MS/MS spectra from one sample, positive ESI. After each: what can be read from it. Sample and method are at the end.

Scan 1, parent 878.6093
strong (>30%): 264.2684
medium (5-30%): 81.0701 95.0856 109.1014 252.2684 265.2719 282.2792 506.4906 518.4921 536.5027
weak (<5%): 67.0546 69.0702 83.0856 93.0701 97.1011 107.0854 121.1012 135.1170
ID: Small ions: 109.1014 C8H13+, 95.0856 C7H11+, 81.0701 C6H9+. Eluted at 390 s.

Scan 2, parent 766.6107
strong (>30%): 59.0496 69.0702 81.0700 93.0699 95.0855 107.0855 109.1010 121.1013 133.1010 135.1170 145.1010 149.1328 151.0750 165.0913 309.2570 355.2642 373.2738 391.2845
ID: Small ions: 149.1328 C11H17+, 145.1010 C11H13+, 109.1010 C8H13+, 107.0855 C8H11+, 95.0855 C7H11+, 93.0699 C7H9+, 81.0700 C6H9+, 59.0496 C3H7O+. Eluted at 391 s.

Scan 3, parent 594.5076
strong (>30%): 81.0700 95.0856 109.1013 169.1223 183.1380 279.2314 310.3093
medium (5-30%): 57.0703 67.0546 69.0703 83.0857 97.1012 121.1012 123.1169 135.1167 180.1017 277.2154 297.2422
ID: Ion formula probably C36H68NO5+. Confidence 0.85. Eluted at 389 s.

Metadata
Organism: Homo sapiens
MS platform: Q Exactive
Extract: ethanol-water (9:1)
Material: feces
Method: C18 positive ESI, Q Exactive
Clinical group: healthy
Project: Amerindians UrbanizationGradient
